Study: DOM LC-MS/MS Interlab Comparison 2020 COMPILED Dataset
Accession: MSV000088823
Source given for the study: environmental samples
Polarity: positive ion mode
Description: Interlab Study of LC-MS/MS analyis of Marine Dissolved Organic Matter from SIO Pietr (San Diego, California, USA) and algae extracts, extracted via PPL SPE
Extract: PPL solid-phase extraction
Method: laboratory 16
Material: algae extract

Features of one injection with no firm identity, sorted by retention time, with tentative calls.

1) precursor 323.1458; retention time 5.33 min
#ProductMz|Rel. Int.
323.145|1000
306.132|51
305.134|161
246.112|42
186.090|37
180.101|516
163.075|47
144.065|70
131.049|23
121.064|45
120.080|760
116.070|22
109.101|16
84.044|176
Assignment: Precursor loses H2O to 305.134. By mass alone: 144.065 C6H10NO3+, 120.080 C8H10N+, 84.044 C4H6NO+.

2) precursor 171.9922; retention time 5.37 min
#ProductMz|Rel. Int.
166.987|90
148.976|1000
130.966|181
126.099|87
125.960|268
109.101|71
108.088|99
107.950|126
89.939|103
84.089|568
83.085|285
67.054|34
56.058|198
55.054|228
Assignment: Reads as inorganic or metal-containing ion. A better scan would help confirm this.

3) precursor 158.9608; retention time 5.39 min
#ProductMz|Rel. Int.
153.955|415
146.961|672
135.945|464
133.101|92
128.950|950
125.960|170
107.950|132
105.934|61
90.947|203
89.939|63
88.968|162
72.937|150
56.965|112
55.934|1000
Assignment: Reads as inorganic or metal-containing ion.

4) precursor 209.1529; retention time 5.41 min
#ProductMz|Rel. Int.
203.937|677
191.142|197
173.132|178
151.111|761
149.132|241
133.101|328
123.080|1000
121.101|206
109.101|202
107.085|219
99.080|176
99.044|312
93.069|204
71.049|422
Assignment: Peaks explained: 151.111 C10H15O+, 149.132 C11H17+, 133.101 C10H13+, 123.080 C8H11O+, 99.044 C5H7O2+, 71.049 C4H7O+. C13H21O2+; most likely C13H20O2 as [M+H]+. No structure assigned.
Chance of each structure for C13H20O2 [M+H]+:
  CC(=O)C=CC12OC1(C)CCCC2(C)C: 0.17
  3,5,5-trimethyl-4-(3-oxobutyl)cyclohex-2-en-1-one, CC(=O)CCC1C(C)=CC(=O)CC1(C)C: 0.09
  other: 0.74

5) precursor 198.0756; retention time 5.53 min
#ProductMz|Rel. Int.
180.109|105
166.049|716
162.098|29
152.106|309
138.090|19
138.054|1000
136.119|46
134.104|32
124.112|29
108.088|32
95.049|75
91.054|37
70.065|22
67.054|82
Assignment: Main product ions: 166.049 C8H8NO3+, 138.054 C7H8NO2+, 95.049 C6H7O+, 67.054 C5H7+. C9H12NO4+; most likely C9H11NO4 as [M+H]+. No structure assigned.

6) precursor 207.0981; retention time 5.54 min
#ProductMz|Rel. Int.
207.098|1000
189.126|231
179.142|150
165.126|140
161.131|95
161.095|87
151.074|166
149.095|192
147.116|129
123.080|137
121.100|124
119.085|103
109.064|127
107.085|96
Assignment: Fragment formulas: 151.074 C9H11O2+, 149.095 C10H13O+. Ion formula probably C10H16NaO3+.

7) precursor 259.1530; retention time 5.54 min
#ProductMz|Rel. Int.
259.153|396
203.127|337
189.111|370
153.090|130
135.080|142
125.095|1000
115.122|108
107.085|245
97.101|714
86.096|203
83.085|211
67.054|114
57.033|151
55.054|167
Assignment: Precursor loses C6H10O5 to 97.101. By mass alone: 107.085 C8H11+, 97.101 C7H13+, 83.085 C6H11+.

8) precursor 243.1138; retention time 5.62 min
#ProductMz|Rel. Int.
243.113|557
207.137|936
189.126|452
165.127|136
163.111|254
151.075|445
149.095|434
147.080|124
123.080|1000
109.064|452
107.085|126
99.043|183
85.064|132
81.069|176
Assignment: Ion formula probably C13H20ClO2+. The call may need more than this one scan.

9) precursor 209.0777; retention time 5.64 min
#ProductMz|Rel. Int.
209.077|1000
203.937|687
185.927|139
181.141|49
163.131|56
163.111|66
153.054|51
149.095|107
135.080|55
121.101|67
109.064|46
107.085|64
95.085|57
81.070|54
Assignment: Composition C9H14NaO4+; not identified further. Another ion of the same compound would help confirm this.

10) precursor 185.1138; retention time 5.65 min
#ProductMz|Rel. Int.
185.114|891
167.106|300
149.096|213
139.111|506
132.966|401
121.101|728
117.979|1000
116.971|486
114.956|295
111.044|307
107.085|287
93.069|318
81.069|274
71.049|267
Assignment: Reads as inorganic or metal-containing ion. A better scan would help confirm this.

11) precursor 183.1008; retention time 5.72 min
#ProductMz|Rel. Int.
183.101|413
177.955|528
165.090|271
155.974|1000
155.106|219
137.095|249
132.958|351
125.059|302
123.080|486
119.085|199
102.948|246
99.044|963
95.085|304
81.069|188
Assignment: Main product ions: 125.059 C7H9O2+, 123.080 C8H11O+, 99.044 C5H7O2+, 95.085 C7H11+. Composition C10H15O3+; not identified further.

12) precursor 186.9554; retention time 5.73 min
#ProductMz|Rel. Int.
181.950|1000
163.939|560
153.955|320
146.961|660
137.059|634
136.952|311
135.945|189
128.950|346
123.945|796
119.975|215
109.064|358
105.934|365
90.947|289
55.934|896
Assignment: Reads as inorganic or metal-containing ion.

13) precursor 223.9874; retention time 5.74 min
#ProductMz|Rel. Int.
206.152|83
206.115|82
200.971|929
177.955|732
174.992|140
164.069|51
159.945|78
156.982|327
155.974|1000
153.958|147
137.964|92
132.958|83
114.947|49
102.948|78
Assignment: Reads as inorganic or metal-containing ion.

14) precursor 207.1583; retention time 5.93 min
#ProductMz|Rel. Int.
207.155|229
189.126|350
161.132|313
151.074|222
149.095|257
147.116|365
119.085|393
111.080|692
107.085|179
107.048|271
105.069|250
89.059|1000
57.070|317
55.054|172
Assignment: [M+H]+ of C10H22O4; a weak lead is Triethylene glycol monobutyl ether, CCCCOCCOCCOCCO or something close to it. Class: Organooxygen compounds.

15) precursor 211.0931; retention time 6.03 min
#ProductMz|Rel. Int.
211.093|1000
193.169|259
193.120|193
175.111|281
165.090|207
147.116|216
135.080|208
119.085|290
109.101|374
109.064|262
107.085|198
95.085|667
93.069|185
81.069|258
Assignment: Ion formula probably C9H16NaO4+. A better scan would help confirm this.

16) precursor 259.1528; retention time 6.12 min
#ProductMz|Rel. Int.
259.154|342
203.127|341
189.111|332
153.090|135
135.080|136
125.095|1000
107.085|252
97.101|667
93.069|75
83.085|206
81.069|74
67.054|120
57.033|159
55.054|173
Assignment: Main product ions: 203.127 C10H19O4+, 189.111 C9H17O4+, 125.095 C8H13O+, 97.101 C7H13+. C13H23O5+; most likely C13H22O5 as [M+H]+. No structure assigned. Class: Fatty Acyls.
Chance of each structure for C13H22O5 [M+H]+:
  COC(=O)CCCCCCCC(=O)OCC1CO1 (in silico): 0.05
  9-[(3-methyloxiran-2-yl)methoxy]-9-oxononanoic acid, CC1OC1COC(=O)CCCCCCCC(=O)O: 0.04
  10-(oxiran-2-ylmethoxy)-10-oxodecanoic acid, O=C(O)CCCCCCCCC(=O)OCC1CO1: 0.03
  other: 0.88

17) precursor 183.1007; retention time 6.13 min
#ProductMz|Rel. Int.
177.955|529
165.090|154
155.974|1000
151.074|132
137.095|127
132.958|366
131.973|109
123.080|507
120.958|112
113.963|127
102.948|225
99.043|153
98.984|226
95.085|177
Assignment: Fragment formulas: 123.080 C8H11O+, 95.085 C7H11+. Composition C10H15O3+; not identified further. Much of the strong signal is not assigned to this ion.

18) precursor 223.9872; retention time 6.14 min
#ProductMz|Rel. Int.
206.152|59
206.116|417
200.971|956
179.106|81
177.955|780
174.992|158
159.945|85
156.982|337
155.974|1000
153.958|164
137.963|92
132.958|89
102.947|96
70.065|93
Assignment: Reads as inorganic or metal-containing ion.

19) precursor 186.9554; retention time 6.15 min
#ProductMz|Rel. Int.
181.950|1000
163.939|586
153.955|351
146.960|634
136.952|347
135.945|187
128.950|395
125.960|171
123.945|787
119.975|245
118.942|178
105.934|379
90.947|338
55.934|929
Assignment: Reads as inorganic or metal-containing ion.

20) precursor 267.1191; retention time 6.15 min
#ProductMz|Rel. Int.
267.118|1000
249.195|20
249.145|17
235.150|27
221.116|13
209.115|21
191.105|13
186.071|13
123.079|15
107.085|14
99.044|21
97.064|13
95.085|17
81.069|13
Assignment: Ion formula probably C12H20NaO5+. A better scan would help confirm this.

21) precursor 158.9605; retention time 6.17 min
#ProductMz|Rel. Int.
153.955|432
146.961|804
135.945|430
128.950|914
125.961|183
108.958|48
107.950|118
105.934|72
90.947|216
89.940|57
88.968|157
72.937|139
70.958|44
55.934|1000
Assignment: Reads as inorganic or metal-containing ion.

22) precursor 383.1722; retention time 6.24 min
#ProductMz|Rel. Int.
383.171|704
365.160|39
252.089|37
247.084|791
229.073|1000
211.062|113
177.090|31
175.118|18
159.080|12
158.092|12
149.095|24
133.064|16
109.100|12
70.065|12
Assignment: Candidate ion formulas, none certain: C20H23N4O4+ 0.14.

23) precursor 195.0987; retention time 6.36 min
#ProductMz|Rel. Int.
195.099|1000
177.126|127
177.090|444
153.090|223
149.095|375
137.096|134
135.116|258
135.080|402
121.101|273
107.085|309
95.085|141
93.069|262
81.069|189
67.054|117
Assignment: Assigned ions: 153.090 C9H13O2+, 135.080 C9H11O+, 121.101 C9H13+, 107.085 C8H11+, 93.069 C7H9+, 81.069 C6H9+. Ion formula probably C9H16NaO3+.

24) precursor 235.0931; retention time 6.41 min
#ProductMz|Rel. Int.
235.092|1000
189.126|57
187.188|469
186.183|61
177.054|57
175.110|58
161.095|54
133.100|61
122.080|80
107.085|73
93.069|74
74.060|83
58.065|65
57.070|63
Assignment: Composition C11H16NaO4+; not identified further. Another ion of the same compound would help confirm this.

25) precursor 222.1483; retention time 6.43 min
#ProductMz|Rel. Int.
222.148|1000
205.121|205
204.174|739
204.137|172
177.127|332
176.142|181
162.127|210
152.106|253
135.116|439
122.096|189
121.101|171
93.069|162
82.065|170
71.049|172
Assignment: Main product ions: 177.127 C12H17O+, 162.127 C11H16N+, 152.106 C9H14NO+, 135.116 C10H15+. Composition C13H20NO2+; not identified further.

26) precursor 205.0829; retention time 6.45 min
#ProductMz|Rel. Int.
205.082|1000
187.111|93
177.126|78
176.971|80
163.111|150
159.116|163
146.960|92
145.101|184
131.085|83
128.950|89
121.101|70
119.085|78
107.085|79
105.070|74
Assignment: Fragments: 131.085 C10H11+, 121.101 C9H13+, 119.085 C9H11+, 107.085 C8H11+, 105.070 C8H9+. Ion formula probably C10H14NaO3+.

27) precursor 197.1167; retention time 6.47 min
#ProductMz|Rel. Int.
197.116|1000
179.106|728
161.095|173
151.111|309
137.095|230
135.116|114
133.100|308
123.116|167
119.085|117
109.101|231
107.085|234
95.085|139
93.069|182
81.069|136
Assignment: Fragments: 179.106 C11H15O2+, 151.111 C10H15O+, 137.095 C9H13O+, 133.100 C10H13+, 109.101 C8H13+, 107.085 C8H11+. Likely Loliolide, CC1(C)CC(O)CC2(C)OC(=O)C=C12 (C11H16O3, [M+H]+). Class: Benzofurans.
Chance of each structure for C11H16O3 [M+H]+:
  Loliolide, CC1(C)CC(O)CC2(C)OC(=O)C=C12: 0.82
  other: 0.18

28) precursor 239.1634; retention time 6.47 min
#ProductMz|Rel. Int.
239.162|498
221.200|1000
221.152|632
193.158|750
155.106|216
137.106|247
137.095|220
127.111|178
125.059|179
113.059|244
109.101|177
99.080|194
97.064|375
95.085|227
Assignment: Composition C14H23O3+; not identified further.
Chance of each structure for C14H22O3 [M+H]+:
  3,4-Dimethyl-5-pentyl-2-furanpropanoic acid, CCCCCc1oc(CCC(=O)O)c(C)c1C: 0.07
  other: 0.93

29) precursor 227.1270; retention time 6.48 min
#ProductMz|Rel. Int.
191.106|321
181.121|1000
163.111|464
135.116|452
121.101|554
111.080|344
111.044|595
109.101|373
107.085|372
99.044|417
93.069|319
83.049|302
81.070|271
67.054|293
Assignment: Precursor loses 2 H2O to 191.106, CH2O2 to 181.121, CH2O2 + H2O to 163.111, C6H10O4 to 81.070. By mass alone: 135.116 C10H15+, 121.101 C9H13+, 111.044 C6H7O2+.
